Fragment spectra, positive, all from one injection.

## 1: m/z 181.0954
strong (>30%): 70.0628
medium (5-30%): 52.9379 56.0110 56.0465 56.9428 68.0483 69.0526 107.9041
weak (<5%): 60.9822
Composition C9H13N2O2+; not identified further. This scan alone may not settle the call. Some main peaks are unassigned, so the spectrum may be mixed. Observed at 0.6 min.

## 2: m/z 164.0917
strong (>30%): 66.0191 67.0304 [C3H3N2+ loss of C4H7N3]
medium (5-30%): 52.0167 [C3H2N+ loss of C4H8N4] 53.0099 53.0265 53.0372 [C4H5+ loss of C3H5N5] 54.0195 65.0122 [C3HN2+ loss of C4H9N3] 65.0370 77.0122 [C4HN2+ loss of C3H9N3] 78.0330 [C5H4N+ loss of C2H6N4] 80.0372 92.0213 93.0315
Ion C7H10N5+, likely [M+H]+ of C7H9N5; structure open. Observed at 0.5 min.
Possible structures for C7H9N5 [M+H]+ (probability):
6-dimethylaminopurine, CN(C)c1ncnc2nc[nH]c12: 44%
N,N-dimethylpurin-4-amine, CN(C)C12N=CN=CC1=NC=N2: 5%
other: 51%

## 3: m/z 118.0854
strong (>30%): 50.0144 55.9339 58.0647 [C3H8N+ loss of C2H4O2] 63.0217
medium (5-30%): 51.9398 57.0567 72.9328
weak (<5%): 51.0229
Ion formula probably C5H12NO2+. Class: Carboxylic acids and derivatives. Observed at 0.7 min.

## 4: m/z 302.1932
strong (>30%): 58.0651 [C3H8N+] 81.0690 [C6H9+] 84.0794 [C5H10N+] 102.0914 [C5H12NO+]
medium (5-30%): 53.0399 [C4H5+] 55.0530 [C4H7+] 56.0476 57.0699 [C4H9+] 67.0533 [C5H7+] 68.0494 [C4H6N+] 69.0562 77.0405 78.0424 79.0545 [C6H7+] 80.0465 80.0588 82.0727 85.0739 89.0408 93.0714 95.0849 [C7H11+] 99.0669 115.0565 117.0585 135.0934 146.0589 [C9H8NO+ loss of C6H20O4] 150.9725 155.0807 204.8243 219.1960 [C12H27O3+ loss of C3HNO2]
weak (<5%): 154.0633 [C11H8N+ loss of C4H20O5] 185.0702 241.0522
Ion C15H28NO5+, likely [M+H]+ of C15H27NO5; structure open. Observed at 0.7 min.
Possible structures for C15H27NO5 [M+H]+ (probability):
CC1(C)CC(OC(=O)CCC(=O)O)CC(C)(C)N1CCO: 11%
CC1(C)CC(O)CC(C)(C)N1CCOC(=O)CCC(=O)O: 4%
other: 85%

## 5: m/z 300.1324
strong (>30%): 77.0380 [C6H5+]
medium (5-30%): 51.0230 [C4H3+] 78.0437 91.0523 [C7H7+] 92.0487 [C6H6N+] 93.0567 94.0632 [C6H8N+] 117.0556 [C5H9O3+ loss of C11H9N3] 119.0601 [C7H7N2+ loss of C9H11NO3]
weak (<5%): 65.0394 [C5H5+]
Ion C16H18N3O3+, likely [M+H]+ of C16H17N3O3; structure open. Observed at 0.7 min.

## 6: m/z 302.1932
strong (>30%): 58.0641 [C3H8N+] 77.0389 [C6H5+] 79.0544 [C6H7+] 81.0710 [C6H9+] 84.0784 102.0911 [C5H12NO+]
medium (5-30%): 51.0227 [C4H3+] 51.0316 53.0376 [C4H5+] 55.0152 55.0535 [C4H7+] 56.0495 [C3H6N+] 57.0332 [C3H5O+] 57.0675 65.0372 [C5H5+] 66.0434 67.0413 67.0536 [C5H7+] 69.0588 81.0528 82.0702 96.0870 103.0921 133.0596
weak (<5%): 57.0515 80.0567
Ion C15H28NO5+, likely [M+H]+ of C15H27NO5; structure open. Observed at 0.7 min.
Possible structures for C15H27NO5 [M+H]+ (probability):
CC1(C)CC(OC(=O)CCC(=O)O)CC(C)(C)N1CCO: 11%
CC1(C)CC(O)CC(C)(C)N1CCOC(=O)CCC(=O)O: 4%
other: 85%

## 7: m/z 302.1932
strong (>30%): 53.0385 [C4H5+] 58.0639 [C3H8N+]
medium (5-30%): 54.0328 [C3H4N+] 55.0192 [C3H3O+] 55.0530 [C4H7+] 56.0477 [C3H6N+] 57.0688 [C4H9+] 60.0425 67.0520 68.0453 69.0561 77.0378 [C6H5+] 78.0305 79.0351 79.0558 81.0700 [C6H9+] 84.0807 [C5H10N+] 85.0762 91.0535 [C7H7+] 99.0500 101.0776 105.0532 [C4H9O3+ loss of C11H19NO2] 128.0415
weak (<5%): 83.0690 102.0872 112.8979 118.0628 130.0586 155.0556
Ion C15H28NO5+, likely [M+H]+ of C15H27NO5; structure open. Observed at 0.7 min.
Possible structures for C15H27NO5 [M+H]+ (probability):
CC1(C)CC(OC(=O)CCC(=O)O)CC(C)(C)N1CCO: 11%
CC1(C)CC(O)CC(C)(C)N1CCOC(=O)CCC(=O)O: 4%
other: 85%

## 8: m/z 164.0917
strong (>30%): 53.0148 [C2HN2+ loss of C5H9N3] 53.0245 65.0120 [C3HN2+ loss of C4H9N3] 66.0198 79.0313
medium (5-30%): 65.0371 67.0258 77.0131 [C4HN2+ loss of C3H9N3] 89.9300 93.0351 130.0622
weak (<5%): 54.0214 66.0601 80.0322 95.0428
Likely 6-dimethylaminopurine, CN(C)c1ncnc2nc[nH]c12 (C7H9N5, [M+H]+). Observed at 0.5 min.
Possible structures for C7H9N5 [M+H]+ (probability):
6-dimethylaminopurine, CN(C)c1ncnc2nc[nH]c12: 85%
other: 15%

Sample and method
Source: Antarctic bacteria
Mass spectrometer: Agilent QTOF
Study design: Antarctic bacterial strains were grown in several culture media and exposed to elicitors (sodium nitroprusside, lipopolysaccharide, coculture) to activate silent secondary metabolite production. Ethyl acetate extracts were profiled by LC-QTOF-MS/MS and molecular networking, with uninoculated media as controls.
This injection: treatment: sodium nitroprusside (SNP); medium: CGA
Title: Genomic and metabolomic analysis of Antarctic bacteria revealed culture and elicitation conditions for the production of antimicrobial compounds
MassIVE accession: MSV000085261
